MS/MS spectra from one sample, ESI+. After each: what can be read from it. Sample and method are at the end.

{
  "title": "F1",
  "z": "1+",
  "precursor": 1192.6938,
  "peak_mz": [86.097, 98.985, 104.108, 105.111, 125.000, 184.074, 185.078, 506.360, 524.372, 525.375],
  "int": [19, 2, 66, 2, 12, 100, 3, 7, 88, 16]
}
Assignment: By mass alone: 104.108 C5H14NO+, 86.097 C5H12N+. Retention 132 s.

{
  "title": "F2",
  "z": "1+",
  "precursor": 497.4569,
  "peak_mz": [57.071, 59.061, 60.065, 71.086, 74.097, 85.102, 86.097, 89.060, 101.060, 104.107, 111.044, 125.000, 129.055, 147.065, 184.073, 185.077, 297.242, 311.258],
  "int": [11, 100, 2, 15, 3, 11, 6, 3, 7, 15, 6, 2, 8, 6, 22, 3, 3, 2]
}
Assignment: The ion is C31H61O4+. Much of the strong signal is not assigned to this ion. Retention 142 s.

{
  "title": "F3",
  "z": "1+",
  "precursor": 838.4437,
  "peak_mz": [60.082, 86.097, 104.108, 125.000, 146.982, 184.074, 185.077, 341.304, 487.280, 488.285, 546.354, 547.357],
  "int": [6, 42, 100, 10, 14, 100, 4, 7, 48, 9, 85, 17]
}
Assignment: By mass alone: 104.108 C5H14NO+, 86.097 C5H12N+, 60.082 C3H10N+. Retention 128 s.

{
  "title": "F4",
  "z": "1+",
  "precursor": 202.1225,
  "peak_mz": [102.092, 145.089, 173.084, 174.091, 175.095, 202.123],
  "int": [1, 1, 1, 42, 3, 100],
  "assignment": ["", "", "", "C11H12NO+ loss of C2H4", "", "C13H16NO+ (precursor)"]
}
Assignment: [M+H]+ of C13H15NO; best candidate, uncertain: 6-ethoxy-2,4-dimethylquinoline, CCOc1ccc2nc(C)cc(C)c2c1. Likely class: Quinolines and derivatives. (p = 0.67). Retention 134 s.
Possible structures for C13H15NO [M+H]+ (probability): 6-ethoxy-2,4-dimethylquinoline, CCOc1ccc2nc(C)cc(C)c2c1 67%; not listed 33%

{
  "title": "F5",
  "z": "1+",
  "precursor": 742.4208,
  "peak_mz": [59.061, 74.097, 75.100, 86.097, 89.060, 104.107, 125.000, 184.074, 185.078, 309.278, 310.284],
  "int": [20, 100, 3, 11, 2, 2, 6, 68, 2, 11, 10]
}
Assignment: By mass alone: 86.097 C5H12N+, 74.097 C4H12N+, 59.061 C2H7N2+. Retention 143 s.

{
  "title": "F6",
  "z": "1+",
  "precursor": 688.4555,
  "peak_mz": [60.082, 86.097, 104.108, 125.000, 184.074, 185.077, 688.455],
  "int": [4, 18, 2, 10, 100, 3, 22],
  "assignment": ["C3H10N+", "C5H12N+", "", "C2H6O4P+", "", "", "C36H67NO9P+ (precursor)"]
}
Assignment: Ion formula probably C36H67NO9P+. Likely class: Glycerophospholipids. (p = 0.88). Retention 144 s.

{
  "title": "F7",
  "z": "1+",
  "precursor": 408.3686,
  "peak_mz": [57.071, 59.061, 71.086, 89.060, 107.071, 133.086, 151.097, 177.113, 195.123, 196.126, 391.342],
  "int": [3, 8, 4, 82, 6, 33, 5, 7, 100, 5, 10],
  "assignment": ["", "", "", "", "C4H11O3+", "", "C6H15O4+", "", "C8H19O5+", "", "C22H47O5+ loss of NH3"]
}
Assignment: [M+NH4]+ of C22H46O5; a weak lead is 2-[2-[2-(2-tetradecoxyethoxy)ethoxy]ethoxy]ethanol, CCCCCCCCCCCCCCOCCOCCOCCOCCO or something close to it. Likely class: Organooxygen compounds. (p = 0.63). Retention 141 s.
Possible structures for C22H46O5 [M+NH4]+ (probability): 2-[2-[2-(2-tetradecoxyethoxy)ethoxy]ethoxy]ethanol, CCCCCCCCCCCCCCOCCOCCOCCOCCO 63%; not listed 37%

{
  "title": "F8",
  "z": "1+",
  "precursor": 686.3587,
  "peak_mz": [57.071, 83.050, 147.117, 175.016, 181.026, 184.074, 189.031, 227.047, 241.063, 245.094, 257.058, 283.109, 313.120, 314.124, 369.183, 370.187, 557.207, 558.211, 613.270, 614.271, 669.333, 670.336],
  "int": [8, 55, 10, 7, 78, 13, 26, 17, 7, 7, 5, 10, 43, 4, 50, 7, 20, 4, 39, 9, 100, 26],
  "assignment": ["C4H9+", "C5H7O+", "C11H15+", "C6H8O4P+", "C5H10O5P+", "", "C7H10O4P+", "C10H12O4P+", "C11H14O4P+", "C11H18O4P+", "C11H14O5P+", "C14H20O4P+", "C15H22O5P+", "", "C19H30O5P+", "", "C26H39O9P2+", "", "C30H47O9P2+ loss of C4H11N", "", "C34H55O9P2+ loss of NH3", ""]
}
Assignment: C34H58NO9P2+; most likely C34H54O9P2 as [M+NH4]+. No structure assigned. (p = 0.79). Retention 130 s.

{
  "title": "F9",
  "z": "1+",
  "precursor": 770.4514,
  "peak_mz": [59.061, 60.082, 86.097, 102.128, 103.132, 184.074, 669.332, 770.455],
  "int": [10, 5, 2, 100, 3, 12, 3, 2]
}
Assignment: By mass alone: 102.128 C6H16N+, 60.082 C3H10N+, 59.061 C2H7N2+. Retention 134 s.

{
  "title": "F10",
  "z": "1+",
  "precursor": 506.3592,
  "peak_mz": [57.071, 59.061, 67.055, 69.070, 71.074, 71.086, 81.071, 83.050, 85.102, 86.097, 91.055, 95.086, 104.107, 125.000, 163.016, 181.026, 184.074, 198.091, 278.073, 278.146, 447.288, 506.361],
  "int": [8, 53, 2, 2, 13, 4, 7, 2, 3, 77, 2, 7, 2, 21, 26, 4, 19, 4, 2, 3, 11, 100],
  "assignment": ["C4H9+", "", "", "", "", "C5H11+", "C6H9+", "", "", "C5H12N+", "", "C7H11+", "", "C2H6O4P+", "C5H8O4P+", "C5H10O5P+", "", "", "", "", "C23H44O6P+ loss of C3H9N", "C26H53NO6P+ (precursor)"]
}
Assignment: A weak lead: LPC 18:0, C26H54NO7P, [M+H-H2O]+. Another ion of the same compound would help confirm this. (p = 0.51). Retention 129 s.

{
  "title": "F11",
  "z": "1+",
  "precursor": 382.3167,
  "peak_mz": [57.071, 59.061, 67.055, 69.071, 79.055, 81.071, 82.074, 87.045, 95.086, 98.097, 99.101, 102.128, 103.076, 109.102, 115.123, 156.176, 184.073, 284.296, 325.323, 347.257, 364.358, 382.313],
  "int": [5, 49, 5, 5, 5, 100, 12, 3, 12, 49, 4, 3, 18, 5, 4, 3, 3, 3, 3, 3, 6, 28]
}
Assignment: Tentative formulas, best first: C20H40N5O2+ (85% of fragment height). By mass alone: 109.102 C8H13+, 98.097 C6H12N+, 95.086 C7H11+, 81.071 C6H9+, 59.061 C2H7N2+, 57.071 C4H9+. Retention 142 s.

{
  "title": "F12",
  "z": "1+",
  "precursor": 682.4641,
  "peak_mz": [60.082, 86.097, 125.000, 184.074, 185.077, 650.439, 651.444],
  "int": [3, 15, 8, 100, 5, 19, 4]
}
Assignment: Precursor loses CH4O to 650.439. By mass alone: 86.097 C5H12N+. Retention 131 s.

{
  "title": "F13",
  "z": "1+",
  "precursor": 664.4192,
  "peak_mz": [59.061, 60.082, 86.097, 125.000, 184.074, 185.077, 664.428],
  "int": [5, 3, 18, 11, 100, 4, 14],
  "assignment": ["", "", "C5H12N+", "C2H6O4P+", "", "", "C33H63NO10P+ (precursor)"]
}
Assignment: Ion formula probably C33H63NO10P+. Retention 141 s.

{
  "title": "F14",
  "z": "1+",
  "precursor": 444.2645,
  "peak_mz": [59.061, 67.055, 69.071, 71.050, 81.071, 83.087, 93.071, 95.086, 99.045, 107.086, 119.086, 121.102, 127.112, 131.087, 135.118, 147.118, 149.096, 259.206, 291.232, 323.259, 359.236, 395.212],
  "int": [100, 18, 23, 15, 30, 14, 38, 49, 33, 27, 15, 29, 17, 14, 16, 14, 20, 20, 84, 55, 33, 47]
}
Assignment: By mass alone: 147.118 C11H15+, 135.118 C10H15+, 131.087 C10H11+, 121.102 C9H13+, 119.086 C9H11+, 107.086 C8H11+, 95.086 C7H11+, 93.071 C7H9+, 83.087 C6H11+, 81.071 C6H9+, 71.050 C4H7O+, 69.071 C5H9+, 67.055 C5H7+, 59.061 C2H7N2+. Retention 141 s.

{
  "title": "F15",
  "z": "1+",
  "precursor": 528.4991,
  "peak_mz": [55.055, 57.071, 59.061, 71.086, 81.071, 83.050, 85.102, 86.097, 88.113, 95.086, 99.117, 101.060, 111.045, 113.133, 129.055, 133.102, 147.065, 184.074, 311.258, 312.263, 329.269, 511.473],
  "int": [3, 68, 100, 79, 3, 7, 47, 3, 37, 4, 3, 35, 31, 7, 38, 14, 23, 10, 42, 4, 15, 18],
  "assignment": ["", "C4H9+", "", "C5H11+", "", "C5H7O+", "C6H13+", "", "", "", "", "C5H9O2+", "C6H7O2+", "C8H17+", "C6H9O3+", "C10H13+", "C6H11O4+", "", "", "", "C19H37O4+", "C32H63O4+ loss of NH3"]
}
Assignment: The ion is C32H66NO4+. Likely class: Fatty Acyls. (p = 0.95). Retention 141 s.

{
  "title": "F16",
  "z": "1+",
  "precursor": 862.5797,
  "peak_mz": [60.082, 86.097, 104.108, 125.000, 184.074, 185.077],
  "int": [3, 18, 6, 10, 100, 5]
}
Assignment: By mass alone: 104.108 C5H14NO+, 86.097 C5H12N+. Retention 129 s.

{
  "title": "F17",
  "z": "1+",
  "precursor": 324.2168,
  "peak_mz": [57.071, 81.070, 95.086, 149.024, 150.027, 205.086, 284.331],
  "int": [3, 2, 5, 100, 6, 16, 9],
  "assignment": ["", "", "C7H11+", "C8H5O3+", "", "", ""]
}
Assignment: [M+NH4]+ of C18H26O4; a weak lead is 2-O-(3-methylbutyl) 1-O-pentyl benzene-1,2-dicarboxylate, CCCCCOC(=O)c1ccccc1C(=O)OCCC(C)C or something close to it. Likely class: Benzene and substituted derivatives. (p = 0.50). Retention 139 s.

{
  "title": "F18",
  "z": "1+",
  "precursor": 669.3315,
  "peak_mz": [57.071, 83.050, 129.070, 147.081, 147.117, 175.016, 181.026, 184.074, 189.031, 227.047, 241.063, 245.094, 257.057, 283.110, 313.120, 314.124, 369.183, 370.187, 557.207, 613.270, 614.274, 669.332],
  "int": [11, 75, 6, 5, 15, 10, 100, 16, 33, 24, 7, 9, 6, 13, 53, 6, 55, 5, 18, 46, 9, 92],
  "assignment": ["C4H9+", "C5H7O+", "C10H9+", "C10H11O+", "C11H15+", "C6H8O4P+", "C5H10O5P+", "", "C7H10O4P+", "C10H12O4P+", "C11H14O4P+", "C11H18O4P+", "C11H14O5P+", "C14H20O4P+", "C15H22O5P+", "", "C19H30O5P+", "", "C26H39O9P2+", "C30H47O9P2+ loss of C4H8", "", "C34H55O9P2+ (precursor)"]
}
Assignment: C34H55O9P2+; most likely C34H54O9P2 as [M+H]+. No structure assigned. (p = 0.85). Retention 130 s.
Possible structures for C34H54O9P2 [M+H]+ (probability): COP(=O)(OCC1(CO)COP(=O)(Oc2ccc(C(C)(C)C)cc2C(C)(C)C)OC1)Oc1ccc(C(C)(C)C)cc1C(C)(C)C (in silico) 19%; not listed 81%

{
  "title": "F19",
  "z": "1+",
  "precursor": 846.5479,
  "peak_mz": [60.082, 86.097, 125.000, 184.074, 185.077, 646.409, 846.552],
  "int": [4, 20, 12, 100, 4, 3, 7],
  "assignment": ["", "C5H12N+", "C2H6O4P+", "", "", "", "C44H81NO12P+ (precursor)"]
}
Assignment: A weak lead: PC 36:4;O4, C44H80NO12P, [M+H]+. (p = 0.51). Retention 138 s.

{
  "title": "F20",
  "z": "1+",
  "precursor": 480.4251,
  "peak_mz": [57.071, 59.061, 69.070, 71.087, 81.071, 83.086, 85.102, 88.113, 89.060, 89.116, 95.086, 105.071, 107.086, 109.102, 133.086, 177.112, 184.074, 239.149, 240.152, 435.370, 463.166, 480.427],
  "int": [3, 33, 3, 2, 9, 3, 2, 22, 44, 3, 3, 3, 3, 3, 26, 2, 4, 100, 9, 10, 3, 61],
  "assignment": ["", "", "", "", "C6H9+", "", "", "", "", "", "", "", "", "", "", "", "", "C10H23O6+", "", "C24H51O6+ loss of C2H7N", "", "C26H58NO6+ (precursor)"]
}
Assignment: Ion formula probably C26H58NO6+. (p = 0.80). Retention 132 s.

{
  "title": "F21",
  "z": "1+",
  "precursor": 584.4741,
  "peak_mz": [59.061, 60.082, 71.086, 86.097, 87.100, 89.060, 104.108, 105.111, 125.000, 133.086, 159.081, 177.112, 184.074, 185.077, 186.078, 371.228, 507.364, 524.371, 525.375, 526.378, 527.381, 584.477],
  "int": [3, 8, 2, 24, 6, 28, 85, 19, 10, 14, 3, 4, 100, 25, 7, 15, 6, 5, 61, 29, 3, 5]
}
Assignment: By mass alone: 104.108 C5H14NO+, 89.060 C4H9O2+, 86.097 C5H12N+, 60.082 C3H10N+. Retention 128 s.

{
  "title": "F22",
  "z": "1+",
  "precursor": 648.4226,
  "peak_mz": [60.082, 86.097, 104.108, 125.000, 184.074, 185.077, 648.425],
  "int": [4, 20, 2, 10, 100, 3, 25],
  "assignment": ["", "C5H12N+", "", "C2H6O4P+", "", "", "C33H63NO9P+ (precursor)"]
}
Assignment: Ion formula probably C33H63NO9P+. Retention 132 s.

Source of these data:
Source: Homo sapiens
Extract: chloroform/methanol (2:1)
Material: plasma
Data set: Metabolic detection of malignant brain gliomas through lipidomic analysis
Tags: Malignant brain gliomas, Lipidomics
Repository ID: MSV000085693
